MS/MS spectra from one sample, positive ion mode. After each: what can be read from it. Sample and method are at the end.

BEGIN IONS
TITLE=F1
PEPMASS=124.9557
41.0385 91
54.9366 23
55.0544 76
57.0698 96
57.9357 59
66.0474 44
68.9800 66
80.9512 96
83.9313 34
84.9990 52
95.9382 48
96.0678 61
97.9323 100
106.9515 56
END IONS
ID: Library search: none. Formula: undetermined. Retention time: 7.7 min.

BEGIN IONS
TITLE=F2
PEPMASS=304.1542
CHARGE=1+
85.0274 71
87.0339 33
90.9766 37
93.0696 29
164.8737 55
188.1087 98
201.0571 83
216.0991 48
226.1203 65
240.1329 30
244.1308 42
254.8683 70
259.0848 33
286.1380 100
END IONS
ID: Ion formula C17H22NO4+; adduct and structure open. Much of the strong signal is not assigned to this ion. Retention time: 7.7 min.

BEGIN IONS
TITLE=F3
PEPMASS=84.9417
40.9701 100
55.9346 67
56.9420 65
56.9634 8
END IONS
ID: Reads as inorganic or metal-containing ion. Retention time: 7.7 min.

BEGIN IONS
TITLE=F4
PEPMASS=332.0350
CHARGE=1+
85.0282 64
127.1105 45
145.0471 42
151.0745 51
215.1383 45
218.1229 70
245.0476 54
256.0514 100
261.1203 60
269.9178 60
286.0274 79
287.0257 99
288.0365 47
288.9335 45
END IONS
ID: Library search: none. Formula: undetermined. Precursor loses CH2O2 to 286.0274. Fragments with one fitting formula: 85.0282 C4H5O2+. Retention time: 7.7 min.

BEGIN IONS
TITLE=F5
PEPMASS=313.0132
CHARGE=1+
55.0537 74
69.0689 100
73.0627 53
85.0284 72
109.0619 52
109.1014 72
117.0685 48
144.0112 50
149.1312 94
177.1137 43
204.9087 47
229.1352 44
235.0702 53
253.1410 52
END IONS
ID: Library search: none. Formula: undetermined. Fragments with one fitting formula: 109.1014 C8H13+, 85.0284 C4H5O2+, 69.0689 C5H9+, 55.0537 C4H7+. Retention time: 7.7 min.

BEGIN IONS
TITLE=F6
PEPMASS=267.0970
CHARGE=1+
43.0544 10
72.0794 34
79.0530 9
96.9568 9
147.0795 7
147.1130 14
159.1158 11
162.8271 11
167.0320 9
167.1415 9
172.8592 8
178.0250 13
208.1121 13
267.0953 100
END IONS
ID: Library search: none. Formula: undetermined. Fragments with one fitting formula: 43.0544 C3H7+. Retention time: 7.7 min.

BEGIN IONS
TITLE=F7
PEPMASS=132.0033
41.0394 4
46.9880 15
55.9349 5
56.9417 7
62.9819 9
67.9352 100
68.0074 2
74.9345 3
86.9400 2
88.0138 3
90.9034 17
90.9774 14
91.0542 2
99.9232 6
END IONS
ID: Reads as inorganic or metal-containing ion. Retention time: 7.8 min.

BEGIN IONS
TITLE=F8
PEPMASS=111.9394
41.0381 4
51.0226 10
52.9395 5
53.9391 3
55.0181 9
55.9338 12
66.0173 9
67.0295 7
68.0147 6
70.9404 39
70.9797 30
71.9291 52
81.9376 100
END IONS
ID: Reads as inorganic or metal-containing ion. Retention time: 7.8 min.

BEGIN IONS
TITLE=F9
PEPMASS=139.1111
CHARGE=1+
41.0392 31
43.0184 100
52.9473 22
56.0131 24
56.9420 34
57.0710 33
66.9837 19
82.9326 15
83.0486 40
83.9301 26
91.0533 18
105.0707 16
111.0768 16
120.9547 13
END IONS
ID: Best ion formula, uncertain: C9H15O+. Retention time: 7.8 min.
Peaks: 41.0392 C3H5+; 43.0184 C2H3O+; 57.0710 C4H9+; 83.0486 C5H7O+; 91.0533 C7H7+; 105.0707 C8H9+
Chance of each structure for C9H14O [M+H]+: Trans,cis-2,6-Nonadienal, CCC=CCCC=CC=O 0.18; 2-pentylfuran, CCCCCc1ccco1 0.09; 3-(3-methylbutyl)furan, CC(C)CCc1ccoc1 0.07; 3-pentylfuran, CCCCCc1ccoc1 0.03; something else 0.63

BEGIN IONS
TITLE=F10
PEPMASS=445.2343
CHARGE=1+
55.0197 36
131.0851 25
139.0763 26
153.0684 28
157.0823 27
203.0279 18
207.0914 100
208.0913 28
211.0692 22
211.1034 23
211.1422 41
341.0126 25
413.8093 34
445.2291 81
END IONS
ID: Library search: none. Formula: undetermined. Fragments with one fitting formula: 139.0763 C8H11O2+, 131.0851 C10H11+. Retention time: 7.8 min.

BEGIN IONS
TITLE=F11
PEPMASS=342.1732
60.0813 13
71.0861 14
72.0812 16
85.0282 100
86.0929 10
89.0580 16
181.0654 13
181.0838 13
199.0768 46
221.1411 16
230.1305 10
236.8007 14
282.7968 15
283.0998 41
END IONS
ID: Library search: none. Formula: undetermined. Precursor loses C3H9N to 283.0998. Fragments with one fitting formula: 85.0282 C4H5O2+, 72.0812 C4H10N+, 71.0861 C5H11+, 60.0813 C3H10N+. Possible markers: 85.0282 (the acylcarnitine marker). Retention time: 7.8 min.

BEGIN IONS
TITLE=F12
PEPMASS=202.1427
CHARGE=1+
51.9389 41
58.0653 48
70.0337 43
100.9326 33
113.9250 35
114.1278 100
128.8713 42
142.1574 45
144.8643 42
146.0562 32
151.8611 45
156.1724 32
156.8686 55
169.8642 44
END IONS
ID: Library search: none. Formula: undetermined. Fragments with one fitting formula: 114.1278 C7H16N+, 58.0653 C3H8N+. Retention time: 7.9 min.

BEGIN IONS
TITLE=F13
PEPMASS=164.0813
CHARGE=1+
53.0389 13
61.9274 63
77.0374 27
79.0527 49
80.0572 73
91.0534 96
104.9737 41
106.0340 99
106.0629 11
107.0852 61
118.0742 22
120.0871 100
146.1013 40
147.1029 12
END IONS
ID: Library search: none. Formula: undetermined. Fragments with one fitting formula: 107.0852 C8H11+, 53.0389 C4H5+. Retention time: 7.9 min.

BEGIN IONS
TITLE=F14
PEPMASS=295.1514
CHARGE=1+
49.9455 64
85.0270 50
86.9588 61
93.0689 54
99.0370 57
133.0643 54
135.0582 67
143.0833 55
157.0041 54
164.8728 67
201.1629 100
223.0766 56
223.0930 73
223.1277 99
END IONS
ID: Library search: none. Formula: undetermined. Retention time: 7.9 min.

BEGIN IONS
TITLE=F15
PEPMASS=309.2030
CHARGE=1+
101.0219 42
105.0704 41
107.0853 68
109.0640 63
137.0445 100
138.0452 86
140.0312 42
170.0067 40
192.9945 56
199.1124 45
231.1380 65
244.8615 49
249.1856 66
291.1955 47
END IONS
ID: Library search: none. Formula: undetermined. Fragments with one fitting formula: 107.0853 C8H11+, 105.0704 C8H9+. Retention time: 7.9 min.

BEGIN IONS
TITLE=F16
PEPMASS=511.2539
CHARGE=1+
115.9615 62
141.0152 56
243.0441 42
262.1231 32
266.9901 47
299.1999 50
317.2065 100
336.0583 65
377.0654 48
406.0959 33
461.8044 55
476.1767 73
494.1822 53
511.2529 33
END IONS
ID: Best ion formula, uncertain: C26H39O10+. Much of the strong signal is not assigned to this ion. Retention time: 7.9 min.

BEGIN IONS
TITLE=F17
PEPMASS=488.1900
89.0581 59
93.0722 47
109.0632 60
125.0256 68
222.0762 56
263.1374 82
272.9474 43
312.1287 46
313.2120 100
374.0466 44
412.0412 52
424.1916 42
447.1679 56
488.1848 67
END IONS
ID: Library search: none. Formula: undetermined. Retention time: 7.9 min.

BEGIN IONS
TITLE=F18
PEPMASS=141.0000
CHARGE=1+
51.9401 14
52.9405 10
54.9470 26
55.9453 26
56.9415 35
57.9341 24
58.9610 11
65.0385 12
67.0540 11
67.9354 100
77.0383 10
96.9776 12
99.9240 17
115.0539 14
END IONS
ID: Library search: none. Formula: undetermined. Fragments with one fitting formula: 77.0383 C6H5+, 65.0385 C5H5+. Retention time: 8.0 min.

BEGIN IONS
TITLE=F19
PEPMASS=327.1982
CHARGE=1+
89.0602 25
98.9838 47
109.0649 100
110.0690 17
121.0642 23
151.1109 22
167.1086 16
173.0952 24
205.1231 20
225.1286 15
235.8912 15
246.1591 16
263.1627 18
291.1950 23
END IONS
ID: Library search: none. Formula: undetermined. Fragments with one fitting formula: 89.0602 C4H9O2+. Possible markers: 89.0602 (polyethylene glycol unit). Retention time: 8.0 min.

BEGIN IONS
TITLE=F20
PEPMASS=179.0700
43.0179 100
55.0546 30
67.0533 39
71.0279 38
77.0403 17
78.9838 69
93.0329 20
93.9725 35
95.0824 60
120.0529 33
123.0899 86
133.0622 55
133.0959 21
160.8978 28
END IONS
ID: Best ion formula, uncertain: C10H11O3+. Much of the strong signal is not assigned to this ion. Retention time: 8.1 min.

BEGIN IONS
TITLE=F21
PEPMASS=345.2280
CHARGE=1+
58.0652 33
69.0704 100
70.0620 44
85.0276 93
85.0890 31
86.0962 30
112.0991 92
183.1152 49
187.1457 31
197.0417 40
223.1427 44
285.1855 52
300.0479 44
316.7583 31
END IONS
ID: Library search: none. Formula: undetermined. Fragments with one fitting formula: 86.0962 C5H12N+, 69.0704 C5H9+, 58.0652 C3H8N+. Possible markers: 86.0962 (leucine or isoleucine immonium). Retention time: 8.1 min.

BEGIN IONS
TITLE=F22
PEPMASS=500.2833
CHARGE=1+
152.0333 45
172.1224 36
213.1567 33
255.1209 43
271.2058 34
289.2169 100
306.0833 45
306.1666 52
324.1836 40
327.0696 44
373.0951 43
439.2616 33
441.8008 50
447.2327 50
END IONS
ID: Best ion formula, uncertain: C25H42NO9+. This spectrum alone may not be enough to confirm it. Retention time: 8.1 min.

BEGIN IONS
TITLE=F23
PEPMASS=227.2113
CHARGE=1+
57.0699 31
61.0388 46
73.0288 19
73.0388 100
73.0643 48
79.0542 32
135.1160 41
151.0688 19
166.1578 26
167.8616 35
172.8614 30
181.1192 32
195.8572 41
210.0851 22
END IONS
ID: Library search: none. Formula candidates: C13H27N2O+ 0.31. Fragments with one fitting formula: 73.0388 C2H5N2O+, 57.0699 C4H9+. Retention time: 8.1 min.

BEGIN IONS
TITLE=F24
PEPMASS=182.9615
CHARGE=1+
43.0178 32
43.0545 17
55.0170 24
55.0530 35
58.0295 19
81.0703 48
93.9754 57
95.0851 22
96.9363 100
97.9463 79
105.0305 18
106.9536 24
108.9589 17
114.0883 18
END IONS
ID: Reads as inorganic or metal-containing ion. A better scan would help confirm this. Retention time: 8.1 min.

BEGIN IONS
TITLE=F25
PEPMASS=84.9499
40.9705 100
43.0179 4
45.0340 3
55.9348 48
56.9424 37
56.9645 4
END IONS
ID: Reads as inorganic or metal-containing ion. Retention time: 8.2 min.

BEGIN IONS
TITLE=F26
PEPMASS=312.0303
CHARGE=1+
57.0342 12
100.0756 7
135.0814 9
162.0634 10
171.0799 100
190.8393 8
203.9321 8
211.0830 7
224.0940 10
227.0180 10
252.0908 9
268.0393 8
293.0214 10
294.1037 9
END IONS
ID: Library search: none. Formula: undetermined. Fragments with one fitting formula: 57.0342 C3H5O+. Retention time: 8.2 min.

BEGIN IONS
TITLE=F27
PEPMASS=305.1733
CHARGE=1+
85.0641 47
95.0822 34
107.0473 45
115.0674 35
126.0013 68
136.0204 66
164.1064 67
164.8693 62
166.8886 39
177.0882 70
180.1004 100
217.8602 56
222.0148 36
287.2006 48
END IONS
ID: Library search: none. Formula: undetermined. Retention time: 8.2 min.

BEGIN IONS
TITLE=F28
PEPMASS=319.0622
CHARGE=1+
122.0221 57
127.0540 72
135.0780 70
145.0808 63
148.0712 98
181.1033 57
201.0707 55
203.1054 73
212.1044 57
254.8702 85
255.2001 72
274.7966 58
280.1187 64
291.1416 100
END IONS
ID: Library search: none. Formula: undetermined. Fragments with one fitting formula: 127.0540 C10H7+. Retention time: 8.2 min.

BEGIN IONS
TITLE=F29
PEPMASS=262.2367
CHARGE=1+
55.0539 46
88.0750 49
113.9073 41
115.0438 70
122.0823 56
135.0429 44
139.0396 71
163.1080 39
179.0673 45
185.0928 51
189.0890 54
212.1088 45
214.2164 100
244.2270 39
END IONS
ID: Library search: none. Formula: undetermined. Precursor loses H2O to 244.2270. Fragments with one fitting formula: 88.0750 C4H10NO+, 55.0539 C4H7+. Retention time: 8.2 min.

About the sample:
Species: Homo sapiens
Mass spectrometer: 6545 Q-TOF LC/MS
Method: reversed-phase LC
Dose: 5 uL injection
Dataset: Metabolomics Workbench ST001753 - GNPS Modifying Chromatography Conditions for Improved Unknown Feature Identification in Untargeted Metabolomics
